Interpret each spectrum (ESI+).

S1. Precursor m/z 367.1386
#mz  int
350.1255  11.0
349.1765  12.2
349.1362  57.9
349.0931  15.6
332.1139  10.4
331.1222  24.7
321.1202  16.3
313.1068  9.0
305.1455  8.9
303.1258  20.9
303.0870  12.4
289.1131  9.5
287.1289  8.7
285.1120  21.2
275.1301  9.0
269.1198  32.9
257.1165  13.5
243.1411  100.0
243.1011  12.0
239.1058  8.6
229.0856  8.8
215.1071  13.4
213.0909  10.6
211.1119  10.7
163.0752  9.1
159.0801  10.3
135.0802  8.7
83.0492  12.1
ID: By mass alone: 135.0802 C9H11O+, 83.0492 C5H7O+. Retention 2.9 min.

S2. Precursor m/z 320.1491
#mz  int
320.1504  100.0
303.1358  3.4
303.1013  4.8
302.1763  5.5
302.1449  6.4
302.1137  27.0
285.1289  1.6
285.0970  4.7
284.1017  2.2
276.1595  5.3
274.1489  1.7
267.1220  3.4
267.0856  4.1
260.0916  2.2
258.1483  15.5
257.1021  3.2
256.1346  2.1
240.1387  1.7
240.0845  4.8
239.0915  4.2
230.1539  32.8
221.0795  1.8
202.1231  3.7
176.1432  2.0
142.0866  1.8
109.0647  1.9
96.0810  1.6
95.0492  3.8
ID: By mass alone: 142.0866 C7H12NO2+, 109.0647 C7H9O+, 95.0492 C6H7O+. Retention 2.9 min.

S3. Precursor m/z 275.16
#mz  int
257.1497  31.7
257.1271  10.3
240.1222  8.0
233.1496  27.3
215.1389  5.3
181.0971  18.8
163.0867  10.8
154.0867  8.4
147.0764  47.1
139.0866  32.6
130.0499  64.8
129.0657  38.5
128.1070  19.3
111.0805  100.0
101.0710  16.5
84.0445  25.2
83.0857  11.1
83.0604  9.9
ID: By mass alone: 154.0867 C8H12NO2+, 147.0764 C5H11N2O3+, 139.0866 C7H11N2O+, 130.0499 C5H8NO3+, 129.0657 C5H9N2O2+, 128.1070 C7H14NO+, 111.0805 C7H11O+, 101.0710 C4H9N2O+, 84.0445 C4H6NO+, 83.0857 C6H11+, 83.0604 C4H7N2+. Possible markers: 84.0445 (glutamate or glutamine fragment). Retention 3.0 min.

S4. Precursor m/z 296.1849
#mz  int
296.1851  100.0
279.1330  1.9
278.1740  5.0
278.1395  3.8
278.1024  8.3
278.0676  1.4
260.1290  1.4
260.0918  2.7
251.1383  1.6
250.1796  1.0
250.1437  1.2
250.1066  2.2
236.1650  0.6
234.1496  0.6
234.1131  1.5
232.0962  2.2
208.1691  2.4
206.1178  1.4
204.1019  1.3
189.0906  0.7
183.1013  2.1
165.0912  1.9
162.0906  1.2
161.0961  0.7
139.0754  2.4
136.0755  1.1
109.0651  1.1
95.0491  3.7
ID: By mass alone: 165.0912 C10H13O2+, 136.0755 C8H10NO+, 109.0651 C7H9O+, 95.0491 C6H7O+. Retention 3.0 min.

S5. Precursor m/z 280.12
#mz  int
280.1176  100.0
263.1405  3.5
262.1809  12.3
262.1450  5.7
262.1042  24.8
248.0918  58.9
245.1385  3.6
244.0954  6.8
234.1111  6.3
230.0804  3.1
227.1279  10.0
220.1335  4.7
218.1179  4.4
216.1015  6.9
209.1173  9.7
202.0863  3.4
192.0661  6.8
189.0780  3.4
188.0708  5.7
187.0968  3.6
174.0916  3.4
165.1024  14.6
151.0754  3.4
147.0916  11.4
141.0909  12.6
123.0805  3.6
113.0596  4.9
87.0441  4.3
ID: By mass alone: 165.1024 C9H13N2O+, 147.0916 C9H11N2+, 141.0909 C8H13O2+, 123.0805 C8H11O+, 113.0596 C6H9O2+, 87.0441 C4H7O2+. Retention 3.1 min.

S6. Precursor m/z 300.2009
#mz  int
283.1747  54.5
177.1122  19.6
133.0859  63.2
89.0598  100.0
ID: By mass alone: 89.0598 C4H9O2+. Possible markers: 89.0598 (polyethylene glycol unit). Retention 2.9 min.

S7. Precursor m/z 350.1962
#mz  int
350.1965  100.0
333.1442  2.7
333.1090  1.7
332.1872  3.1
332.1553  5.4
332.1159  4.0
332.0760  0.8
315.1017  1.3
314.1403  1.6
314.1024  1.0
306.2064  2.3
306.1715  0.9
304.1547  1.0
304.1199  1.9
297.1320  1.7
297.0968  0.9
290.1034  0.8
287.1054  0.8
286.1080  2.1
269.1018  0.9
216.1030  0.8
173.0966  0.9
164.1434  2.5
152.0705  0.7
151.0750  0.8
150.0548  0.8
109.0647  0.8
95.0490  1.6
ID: Likely metal adduct ion. Retention 2.9 min.

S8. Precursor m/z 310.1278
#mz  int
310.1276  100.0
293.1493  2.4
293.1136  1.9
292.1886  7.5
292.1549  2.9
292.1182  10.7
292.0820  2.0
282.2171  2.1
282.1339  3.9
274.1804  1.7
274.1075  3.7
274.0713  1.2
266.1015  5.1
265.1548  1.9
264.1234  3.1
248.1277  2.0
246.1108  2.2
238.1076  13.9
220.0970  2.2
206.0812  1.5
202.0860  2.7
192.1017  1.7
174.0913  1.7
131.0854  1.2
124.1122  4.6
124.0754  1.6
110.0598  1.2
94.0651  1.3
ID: Reads as calcium adduct ion (CaC12H25NO4Na+). Retention 3.0 min.

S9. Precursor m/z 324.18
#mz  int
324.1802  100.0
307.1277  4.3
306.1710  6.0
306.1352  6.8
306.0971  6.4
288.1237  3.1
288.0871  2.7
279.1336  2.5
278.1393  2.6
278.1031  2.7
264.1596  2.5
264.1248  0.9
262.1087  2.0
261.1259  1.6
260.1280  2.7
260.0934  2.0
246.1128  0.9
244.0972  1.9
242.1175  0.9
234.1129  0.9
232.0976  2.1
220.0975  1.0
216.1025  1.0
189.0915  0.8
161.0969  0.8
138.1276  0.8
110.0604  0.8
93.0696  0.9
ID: By mass alone: 138.1276 C9H16N+, 110.0604 C6H8NO+, 93.0696 C7H9+. Retention 3.0 min.

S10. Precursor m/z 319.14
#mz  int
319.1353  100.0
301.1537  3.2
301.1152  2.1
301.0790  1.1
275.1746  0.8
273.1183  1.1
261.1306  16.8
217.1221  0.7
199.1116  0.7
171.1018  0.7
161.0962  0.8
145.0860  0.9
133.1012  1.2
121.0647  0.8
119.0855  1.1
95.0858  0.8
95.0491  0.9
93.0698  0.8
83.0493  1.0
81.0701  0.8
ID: By mass alone: 145.0860 C7H13O3+, 133.1012 C10H13+, 119.0855 C9H11+, 95.0491 C6H7O+, 83.0493 C5H7O+. Retention 3.0 min.

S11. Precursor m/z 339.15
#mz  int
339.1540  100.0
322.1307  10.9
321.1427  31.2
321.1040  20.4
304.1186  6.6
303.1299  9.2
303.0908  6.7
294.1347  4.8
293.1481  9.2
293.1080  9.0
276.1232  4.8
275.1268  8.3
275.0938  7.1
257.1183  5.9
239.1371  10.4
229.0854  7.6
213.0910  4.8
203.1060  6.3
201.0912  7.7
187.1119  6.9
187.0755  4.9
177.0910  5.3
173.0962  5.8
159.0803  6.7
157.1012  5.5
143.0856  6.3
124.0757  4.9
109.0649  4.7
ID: Reads as calcium adduct ion (CaC11H29N3O4S+). Retention 3.0 min.

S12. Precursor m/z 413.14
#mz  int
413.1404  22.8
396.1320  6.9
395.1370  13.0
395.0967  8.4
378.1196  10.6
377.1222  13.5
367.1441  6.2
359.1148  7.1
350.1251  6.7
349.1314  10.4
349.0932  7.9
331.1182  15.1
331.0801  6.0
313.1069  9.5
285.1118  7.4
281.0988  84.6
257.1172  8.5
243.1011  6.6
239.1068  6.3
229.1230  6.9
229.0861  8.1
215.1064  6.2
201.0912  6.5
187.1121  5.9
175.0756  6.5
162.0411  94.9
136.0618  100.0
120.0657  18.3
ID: By mass alone: 162.0411 C6H4N5O+, 136.0618 C5H6N5+, 120.0657 C4H10NO3+. Possible markers: 136.0618 (protonated adenine). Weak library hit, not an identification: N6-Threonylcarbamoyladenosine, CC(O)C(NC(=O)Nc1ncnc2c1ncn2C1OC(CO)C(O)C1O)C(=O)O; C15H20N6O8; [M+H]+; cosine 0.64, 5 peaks. Retention 3.0 min.

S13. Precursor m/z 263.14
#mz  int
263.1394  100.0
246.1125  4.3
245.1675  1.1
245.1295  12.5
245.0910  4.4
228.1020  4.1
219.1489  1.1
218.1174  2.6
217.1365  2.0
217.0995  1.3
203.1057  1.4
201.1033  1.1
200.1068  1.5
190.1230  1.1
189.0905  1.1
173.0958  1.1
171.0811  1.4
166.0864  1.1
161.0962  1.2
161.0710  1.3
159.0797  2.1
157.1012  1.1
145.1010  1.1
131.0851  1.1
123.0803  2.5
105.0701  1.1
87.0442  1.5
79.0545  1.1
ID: By mass alone: 157.1012 C12H13+, 145.1010 C11H13+, 131.0851 C10H11+, 123.0803 C8H11O+, 105.0701 C8H9+, 87.0442 C4H7O2+, 79.0545 C6H7+. Retention 3.0 min.

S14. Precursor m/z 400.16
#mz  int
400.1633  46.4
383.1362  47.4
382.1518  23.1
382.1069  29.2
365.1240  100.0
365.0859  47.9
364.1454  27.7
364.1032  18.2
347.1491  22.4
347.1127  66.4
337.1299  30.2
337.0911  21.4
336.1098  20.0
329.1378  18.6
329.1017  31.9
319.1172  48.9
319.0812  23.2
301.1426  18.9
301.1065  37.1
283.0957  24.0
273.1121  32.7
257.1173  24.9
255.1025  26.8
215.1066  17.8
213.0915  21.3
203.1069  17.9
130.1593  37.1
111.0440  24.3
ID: By mass alone: 130.1593 C8H20N+, 111.0440 C6H7O2+. Retention 3.0 min.

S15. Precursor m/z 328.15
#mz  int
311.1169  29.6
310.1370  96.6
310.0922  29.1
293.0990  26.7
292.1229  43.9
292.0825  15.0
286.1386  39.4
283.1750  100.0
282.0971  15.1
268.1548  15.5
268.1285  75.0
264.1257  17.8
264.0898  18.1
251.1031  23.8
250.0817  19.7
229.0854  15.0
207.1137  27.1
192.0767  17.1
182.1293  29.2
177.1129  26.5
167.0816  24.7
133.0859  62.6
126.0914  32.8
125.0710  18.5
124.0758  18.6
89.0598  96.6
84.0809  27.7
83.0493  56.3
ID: By mass alone: 167.0816 C8H11N2O2+, 133.0859 C6H13O3+, 126.0914 C7H12NO+, 125.0710 C6H9N2O+, 124.0758 C7H10NO+, 89.0598 C4H9O2+, 84.0809 C5H10N+, 83.0493 C5H7O+. Possible markers: 133.0859 (polyethylene glycol unit), 89.0598 (polyethylene glycol unit), 84.0809 (lysine or pipecolate immonium). Retention 2.9 min.

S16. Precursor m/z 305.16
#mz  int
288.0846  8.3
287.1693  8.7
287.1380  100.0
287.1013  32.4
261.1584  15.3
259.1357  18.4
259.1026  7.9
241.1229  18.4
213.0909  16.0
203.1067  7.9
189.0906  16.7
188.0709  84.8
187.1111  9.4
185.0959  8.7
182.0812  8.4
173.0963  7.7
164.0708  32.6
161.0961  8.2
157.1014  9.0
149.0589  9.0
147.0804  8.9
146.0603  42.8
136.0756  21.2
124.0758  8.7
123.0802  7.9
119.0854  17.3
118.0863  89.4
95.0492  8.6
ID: By mass alone: 136.0756 C8H10NO+, 124.0758 C7H10NO+, 123.0802 C8H11O+, 118.0863 C5H12NO2+, 95.0492 C6H7O+. Possible markers: 136.0756 (tyrosine immonium). Retention 3.0 min.

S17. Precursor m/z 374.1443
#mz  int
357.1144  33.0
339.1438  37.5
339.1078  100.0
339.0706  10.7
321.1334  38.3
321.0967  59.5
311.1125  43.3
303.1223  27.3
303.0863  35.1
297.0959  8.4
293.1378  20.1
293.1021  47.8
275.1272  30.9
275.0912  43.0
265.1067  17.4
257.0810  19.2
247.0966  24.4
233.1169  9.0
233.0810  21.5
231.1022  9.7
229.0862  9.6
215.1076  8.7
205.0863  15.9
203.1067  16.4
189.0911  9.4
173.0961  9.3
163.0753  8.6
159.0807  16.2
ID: No annotation. Retention 3.0 min.

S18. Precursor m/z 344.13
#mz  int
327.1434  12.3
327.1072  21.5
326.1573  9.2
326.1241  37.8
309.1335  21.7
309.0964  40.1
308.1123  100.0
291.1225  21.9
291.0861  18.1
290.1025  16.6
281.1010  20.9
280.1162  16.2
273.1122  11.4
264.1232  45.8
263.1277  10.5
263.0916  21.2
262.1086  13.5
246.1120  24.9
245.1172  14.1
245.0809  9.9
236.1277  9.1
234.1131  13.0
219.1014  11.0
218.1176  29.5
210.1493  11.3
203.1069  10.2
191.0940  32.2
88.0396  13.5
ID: By mass alone: 88.0396 C3H6NO2+. Retention 3.0 min.

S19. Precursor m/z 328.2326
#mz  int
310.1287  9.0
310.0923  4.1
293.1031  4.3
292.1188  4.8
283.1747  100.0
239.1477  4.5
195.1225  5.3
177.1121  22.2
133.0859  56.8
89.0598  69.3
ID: By mass alone: 89.0598 C4H9O2+. Possible markers: 89.0598 (polyethylene glycol unit). Retention 2.9 min.

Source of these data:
Source given for the study: environmental samples
Instrument: Q Exactive
Study design: Non-targeted LC-MS/MS of dissolved organic matter extracted from coral reef seawater collected during a cruise across several reef sites. The design compares reef water samples from different sites, with system blanks as controls.
Sample metadata: setting: coral reef; material: coral reef seawater dissolved organic matter; extract: PPL solid phase extraction
Study: Coral Reef DOM - HRAMP
